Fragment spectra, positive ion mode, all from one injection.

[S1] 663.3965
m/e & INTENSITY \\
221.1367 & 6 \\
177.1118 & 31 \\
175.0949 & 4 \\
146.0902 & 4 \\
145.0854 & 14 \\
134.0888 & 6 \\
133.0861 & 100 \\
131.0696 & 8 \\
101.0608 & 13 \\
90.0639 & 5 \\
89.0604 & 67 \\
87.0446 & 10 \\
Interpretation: Small ions: 145.0854 C7H13O3+, 133.0861 C6H13O3+. Often a marker: 133.0861 (polyethylene glycol unit); isomers are possible. Observed at 252 s.

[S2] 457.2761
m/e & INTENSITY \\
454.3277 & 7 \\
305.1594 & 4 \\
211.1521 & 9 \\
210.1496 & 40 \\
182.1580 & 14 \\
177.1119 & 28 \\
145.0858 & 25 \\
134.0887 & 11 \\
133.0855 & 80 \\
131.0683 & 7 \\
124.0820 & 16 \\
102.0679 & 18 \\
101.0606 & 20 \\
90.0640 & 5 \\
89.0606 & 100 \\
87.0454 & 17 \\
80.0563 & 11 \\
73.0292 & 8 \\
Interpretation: Small ions: 145.0858 C7H13O3+, 133.0855 C6H13O3+. Often a marker: 133.0855 (polyethylene glycol unit); isomers are possible. Observed at 254 s.

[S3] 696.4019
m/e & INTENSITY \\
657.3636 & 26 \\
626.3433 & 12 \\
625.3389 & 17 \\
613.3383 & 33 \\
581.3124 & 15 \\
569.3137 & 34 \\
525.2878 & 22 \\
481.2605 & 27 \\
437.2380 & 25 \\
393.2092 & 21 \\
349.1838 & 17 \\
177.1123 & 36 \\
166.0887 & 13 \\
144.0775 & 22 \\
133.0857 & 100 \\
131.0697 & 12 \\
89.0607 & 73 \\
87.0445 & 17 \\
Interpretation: Composition C29H62NO17+; not identified further. This scan alone may not settle the call. Observed at 254 s.

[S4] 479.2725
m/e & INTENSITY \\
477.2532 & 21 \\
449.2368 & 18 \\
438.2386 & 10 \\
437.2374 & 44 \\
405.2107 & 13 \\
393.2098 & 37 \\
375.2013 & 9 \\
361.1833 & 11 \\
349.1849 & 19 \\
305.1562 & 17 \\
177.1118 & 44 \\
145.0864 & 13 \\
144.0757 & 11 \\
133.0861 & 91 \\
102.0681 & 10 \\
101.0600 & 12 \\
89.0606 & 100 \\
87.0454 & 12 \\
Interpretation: Small ions: 133.0861 C6H13O3+, 101.0600 C5H9O2+. Often a marker: 133.0861 (polyethylene glycol unit); isomers are possible. Observed at 255 s.

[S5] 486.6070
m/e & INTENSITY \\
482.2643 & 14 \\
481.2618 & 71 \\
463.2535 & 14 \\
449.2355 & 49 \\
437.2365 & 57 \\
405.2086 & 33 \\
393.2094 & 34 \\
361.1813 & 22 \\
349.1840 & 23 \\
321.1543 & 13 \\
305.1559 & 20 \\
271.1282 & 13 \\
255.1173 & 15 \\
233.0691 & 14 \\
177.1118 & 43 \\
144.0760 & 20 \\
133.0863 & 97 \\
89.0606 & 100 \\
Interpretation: Small ions: 144.0760 C5H10N3O2+, 133.0863 C6H13O3+. Often a marker: 133.0863 (polyethylene glycol unit); isomers are possible. Observed at 255 s.

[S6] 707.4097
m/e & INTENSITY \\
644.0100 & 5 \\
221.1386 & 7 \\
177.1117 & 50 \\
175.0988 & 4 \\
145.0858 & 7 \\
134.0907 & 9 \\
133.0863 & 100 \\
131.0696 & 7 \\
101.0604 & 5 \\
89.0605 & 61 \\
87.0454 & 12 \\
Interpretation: Small ions: 145.0858 C7H13O3+, 133.0863 C6H13O3+. Often a marker: 133.0863 (polyethylene glycol unit); isomers are possible. Observed at 255 s.

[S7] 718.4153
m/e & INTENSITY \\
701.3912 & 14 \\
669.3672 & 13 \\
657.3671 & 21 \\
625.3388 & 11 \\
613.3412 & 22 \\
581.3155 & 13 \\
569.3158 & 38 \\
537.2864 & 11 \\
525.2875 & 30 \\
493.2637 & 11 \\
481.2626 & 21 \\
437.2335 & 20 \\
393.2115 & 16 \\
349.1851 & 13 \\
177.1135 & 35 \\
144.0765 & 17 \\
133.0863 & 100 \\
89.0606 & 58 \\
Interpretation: Small ions: 144.0765 C5H10N3O2+, 133.0863 C6H13O3+. Often a marker: 133.0863 (polyethylene glycol unit); isomers are possible. Observed at 256 s.

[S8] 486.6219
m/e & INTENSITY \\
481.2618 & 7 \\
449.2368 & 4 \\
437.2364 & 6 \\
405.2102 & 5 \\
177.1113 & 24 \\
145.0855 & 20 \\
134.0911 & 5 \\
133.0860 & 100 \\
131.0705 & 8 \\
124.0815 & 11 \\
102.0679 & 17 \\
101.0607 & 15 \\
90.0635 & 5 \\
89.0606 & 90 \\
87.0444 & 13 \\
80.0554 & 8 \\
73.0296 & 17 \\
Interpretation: Small ions: 145.0855 C7H13O3+, 133.0860 C6H13O3+, 131.0705 C6H11O3+, 87.0444 C4H7O2+. Often a marker: 133.0860 (polyethylene glycol unit); isomers are possible. Observed at 256 s.

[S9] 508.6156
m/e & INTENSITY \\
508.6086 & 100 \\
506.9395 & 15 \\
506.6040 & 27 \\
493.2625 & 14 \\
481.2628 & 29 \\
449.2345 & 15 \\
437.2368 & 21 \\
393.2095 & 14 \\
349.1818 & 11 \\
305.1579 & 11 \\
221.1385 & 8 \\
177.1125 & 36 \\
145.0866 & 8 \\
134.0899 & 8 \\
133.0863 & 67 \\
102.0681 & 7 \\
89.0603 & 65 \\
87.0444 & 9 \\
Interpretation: Small ions: 133.0863 C6H13O3+, 87.0444 C4H7O2+. Often a marker: 133.0863 (polyethylene glycol unit); isomers are possible. Observed at 258 s.

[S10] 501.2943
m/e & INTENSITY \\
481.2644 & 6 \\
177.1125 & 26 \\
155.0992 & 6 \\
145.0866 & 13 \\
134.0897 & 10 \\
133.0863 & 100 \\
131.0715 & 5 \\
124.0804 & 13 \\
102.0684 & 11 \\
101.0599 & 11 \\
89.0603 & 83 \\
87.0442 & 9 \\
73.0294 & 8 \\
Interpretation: Small ions: 133.0863 C6H13O3+, 101.0599 C5H9O2+, 87.0442 C4H7O2+. Often a marker: 133.0863 (polyethylene glycol unit); isomers are possible. Observed at 258 s.

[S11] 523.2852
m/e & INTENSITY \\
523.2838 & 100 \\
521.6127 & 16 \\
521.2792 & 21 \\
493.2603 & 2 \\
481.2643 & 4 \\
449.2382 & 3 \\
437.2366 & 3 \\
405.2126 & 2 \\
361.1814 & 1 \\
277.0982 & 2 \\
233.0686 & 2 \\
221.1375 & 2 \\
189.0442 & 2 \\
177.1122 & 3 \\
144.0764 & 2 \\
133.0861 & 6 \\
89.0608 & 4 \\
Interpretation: Small ions: 144.0764 C5H10N3O2+, 133.0861 C6H13O3+. Often a marker: 133.0861 (polyethylene glycol unit); isomers are possible. Observed at 258 s.

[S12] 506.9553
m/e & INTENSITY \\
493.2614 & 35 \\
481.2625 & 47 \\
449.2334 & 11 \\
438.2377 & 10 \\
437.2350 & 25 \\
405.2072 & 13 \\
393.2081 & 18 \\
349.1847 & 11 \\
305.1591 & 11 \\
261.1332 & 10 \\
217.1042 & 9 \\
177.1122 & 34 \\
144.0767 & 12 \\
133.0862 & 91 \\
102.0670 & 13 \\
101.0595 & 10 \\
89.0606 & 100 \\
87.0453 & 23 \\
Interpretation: Small ions: 144.0767 C5H10N3O2+, 133.0862 C6H13O3+, 101.0595 C5H9O2+. Often a marker: 133.0862 (polyethylene glycol unit); isomers are possible. Observed at 258 s.

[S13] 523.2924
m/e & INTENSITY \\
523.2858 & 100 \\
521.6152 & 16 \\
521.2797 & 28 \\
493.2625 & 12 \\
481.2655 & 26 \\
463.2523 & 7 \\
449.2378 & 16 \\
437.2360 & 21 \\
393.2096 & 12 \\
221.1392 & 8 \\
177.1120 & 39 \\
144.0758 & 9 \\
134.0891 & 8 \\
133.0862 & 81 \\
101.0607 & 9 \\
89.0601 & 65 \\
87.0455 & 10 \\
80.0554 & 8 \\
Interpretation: Small ions: 133.0862 C6H13O3+, 89.0601 C4H9O2+. Often a marker: 133.0862 (polyethylene glycol unit), 89.0601 (polyethylene glycol unit); isomers are possible. Observed at 259 s.

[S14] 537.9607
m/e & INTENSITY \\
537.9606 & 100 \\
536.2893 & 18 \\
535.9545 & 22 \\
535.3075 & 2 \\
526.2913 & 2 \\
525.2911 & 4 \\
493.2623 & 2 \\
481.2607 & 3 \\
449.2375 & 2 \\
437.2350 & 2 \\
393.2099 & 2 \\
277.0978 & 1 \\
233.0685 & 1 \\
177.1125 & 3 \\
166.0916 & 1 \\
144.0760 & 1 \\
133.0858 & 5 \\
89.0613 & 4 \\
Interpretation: Small ions: 144.0760 C5H10N3O2+, 133.0858 C6H13O3+. Often a marker: 133.0858 (polyethylene glycol unit); isomers are possible. Observed at 260 s.

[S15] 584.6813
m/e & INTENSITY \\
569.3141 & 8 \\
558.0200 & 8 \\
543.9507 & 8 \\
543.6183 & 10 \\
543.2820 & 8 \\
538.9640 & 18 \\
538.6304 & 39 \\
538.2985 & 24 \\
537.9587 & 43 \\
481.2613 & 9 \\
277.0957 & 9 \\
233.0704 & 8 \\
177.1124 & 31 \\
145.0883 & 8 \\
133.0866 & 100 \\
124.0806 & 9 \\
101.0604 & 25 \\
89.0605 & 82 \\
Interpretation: No confident match or formula. Observed at 260 s.

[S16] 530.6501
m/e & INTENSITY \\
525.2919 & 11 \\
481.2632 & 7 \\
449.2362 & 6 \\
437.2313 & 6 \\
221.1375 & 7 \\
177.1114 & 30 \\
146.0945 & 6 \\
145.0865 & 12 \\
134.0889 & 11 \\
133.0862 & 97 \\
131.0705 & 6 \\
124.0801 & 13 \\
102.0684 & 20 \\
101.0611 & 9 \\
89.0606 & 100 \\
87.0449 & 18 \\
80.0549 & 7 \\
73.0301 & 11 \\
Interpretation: Small ions: 133.0862 C6H13O3+, 131.0705 C6H11O3+. Often a marker: 133.0862 (polyethylene glycol unit); isomers are possible. Observed at 261 s.

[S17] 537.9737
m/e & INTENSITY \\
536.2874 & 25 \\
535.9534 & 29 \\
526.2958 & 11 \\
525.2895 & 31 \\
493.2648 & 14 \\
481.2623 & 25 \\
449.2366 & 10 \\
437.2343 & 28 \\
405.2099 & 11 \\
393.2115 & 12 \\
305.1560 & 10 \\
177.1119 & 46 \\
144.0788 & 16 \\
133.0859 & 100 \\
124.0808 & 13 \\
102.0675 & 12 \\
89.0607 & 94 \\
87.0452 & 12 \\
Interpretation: Small ions: 133.0859 C6H13O3+. Often a marker: 133.0859 (polyethylene glycol unit); isomers are possible. Observed at 261 s.

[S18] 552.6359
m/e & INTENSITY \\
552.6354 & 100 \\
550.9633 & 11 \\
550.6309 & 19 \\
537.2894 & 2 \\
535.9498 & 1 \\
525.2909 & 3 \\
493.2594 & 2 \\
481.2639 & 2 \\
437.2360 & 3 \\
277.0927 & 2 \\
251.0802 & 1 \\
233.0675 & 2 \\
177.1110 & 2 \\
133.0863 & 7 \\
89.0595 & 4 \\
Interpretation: Small ions: 133.0863 C6H13O3+, 89.0595 C4H9O2+. Often a marker: 133.0863 (polyethylene glycol unit), 89.0595 (polyethylene glycol unit); isomers are possible. Observed at 262 s.

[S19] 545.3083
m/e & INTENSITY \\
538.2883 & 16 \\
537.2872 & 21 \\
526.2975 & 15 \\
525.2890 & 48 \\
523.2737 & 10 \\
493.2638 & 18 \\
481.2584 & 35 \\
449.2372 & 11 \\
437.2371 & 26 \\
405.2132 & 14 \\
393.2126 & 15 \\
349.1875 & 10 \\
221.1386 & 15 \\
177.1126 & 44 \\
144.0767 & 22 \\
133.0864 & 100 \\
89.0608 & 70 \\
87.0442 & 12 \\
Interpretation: Small ions: 144.0767 C5H10N3O2+, 87.0442 C4H7O2+. Observed at 262 s.

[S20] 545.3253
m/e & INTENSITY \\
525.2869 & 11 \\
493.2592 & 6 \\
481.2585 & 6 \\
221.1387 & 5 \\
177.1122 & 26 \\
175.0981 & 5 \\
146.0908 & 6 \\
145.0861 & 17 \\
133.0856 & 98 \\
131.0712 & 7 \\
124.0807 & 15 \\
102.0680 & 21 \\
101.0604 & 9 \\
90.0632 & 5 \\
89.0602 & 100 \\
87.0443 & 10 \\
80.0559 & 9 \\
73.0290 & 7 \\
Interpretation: Small ions: 145.0861 C7H13O3+, 133.0856 C6H13O3+, 87.0443 C4H7O2+. Often a marker: 133.0856 (polyethylene glycol unit); isomers are possible. Observed at 263 s.

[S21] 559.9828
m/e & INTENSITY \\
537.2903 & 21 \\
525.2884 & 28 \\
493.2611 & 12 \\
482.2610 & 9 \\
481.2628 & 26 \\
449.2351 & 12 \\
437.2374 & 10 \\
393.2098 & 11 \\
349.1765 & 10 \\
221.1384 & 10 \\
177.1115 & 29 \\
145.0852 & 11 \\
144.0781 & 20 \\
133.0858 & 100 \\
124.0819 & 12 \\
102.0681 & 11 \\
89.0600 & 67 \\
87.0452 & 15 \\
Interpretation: Small ions: 133.0858 C6H13O3+, 89.0600 C4H9O2+. Often a marker: 133.0858 (polyethylene glycol unit), 89.0600 (polyethylene glycol unit); isomers are possible. Observed at 263 s.

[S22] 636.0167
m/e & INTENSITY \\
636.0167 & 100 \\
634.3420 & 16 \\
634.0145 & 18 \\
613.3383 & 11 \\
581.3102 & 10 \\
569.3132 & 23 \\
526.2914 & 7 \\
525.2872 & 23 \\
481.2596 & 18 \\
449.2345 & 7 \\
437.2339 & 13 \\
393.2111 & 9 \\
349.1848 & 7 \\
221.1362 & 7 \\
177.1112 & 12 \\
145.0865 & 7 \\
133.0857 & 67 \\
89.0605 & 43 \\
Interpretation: Small ions: 133.0857 C6H13O3+. Often a marker: 133.0857 (polyethylene glycol unit); isomers are possible. Observed at 264 s.

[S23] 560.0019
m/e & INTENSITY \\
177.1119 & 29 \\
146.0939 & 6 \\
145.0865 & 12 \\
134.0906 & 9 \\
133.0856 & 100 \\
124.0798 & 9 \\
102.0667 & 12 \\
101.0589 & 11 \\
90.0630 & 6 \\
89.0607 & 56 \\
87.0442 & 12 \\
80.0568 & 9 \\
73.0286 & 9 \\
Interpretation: Small ions: 133.0856 C6H13O3+, 87.0442 C4H7O2+, 73.0286 C3H5O2+. Often a marker: 133.0856 (polyethylene glycol unit); isomers are possible. Observed at 264 s.

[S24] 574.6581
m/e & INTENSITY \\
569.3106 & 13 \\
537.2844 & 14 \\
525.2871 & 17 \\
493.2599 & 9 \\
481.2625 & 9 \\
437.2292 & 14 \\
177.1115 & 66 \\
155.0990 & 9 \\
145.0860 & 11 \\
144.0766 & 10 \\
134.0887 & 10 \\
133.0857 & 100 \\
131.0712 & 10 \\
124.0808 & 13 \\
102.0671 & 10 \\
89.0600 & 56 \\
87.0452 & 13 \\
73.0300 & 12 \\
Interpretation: Small ions: 145.0860 C7H13O3+, 144.0766 C5H10N3O2+, 133.0857 C6H13O3+, 89.0600 C4H9O2+. Often a marker: 133.0857 (polyethylene glycol unit), 89.0600 (polyethylene glycol unit); isomers are possible. Observed at 265 s.

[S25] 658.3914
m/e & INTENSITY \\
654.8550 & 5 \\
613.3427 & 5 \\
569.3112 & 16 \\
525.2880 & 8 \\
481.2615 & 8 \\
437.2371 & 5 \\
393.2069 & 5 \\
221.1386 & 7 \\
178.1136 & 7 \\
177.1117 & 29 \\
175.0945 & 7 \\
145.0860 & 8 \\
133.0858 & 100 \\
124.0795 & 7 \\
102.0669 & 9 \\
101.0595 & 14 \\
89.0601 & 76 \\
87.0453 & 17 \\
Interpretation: Small ions: 145.0860 C7H13O3+, 133.0858 C6H13O3+, 101.0595 C5H9O2+, 89.0601 C4H9O2+. Often a marker: 133.0858 (polyethylene glycol unit), 89.0601 (polyethylene glycol unit); isomers are possible. Observed at 266 s.

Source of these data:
Source given for the study: Marine Sediment
Acquired on: impact
Sample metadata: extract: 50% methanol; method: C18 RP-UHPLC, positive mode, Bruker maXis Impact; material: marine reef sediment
Dataset: SEED Sediment Samples Dec 2018
Repository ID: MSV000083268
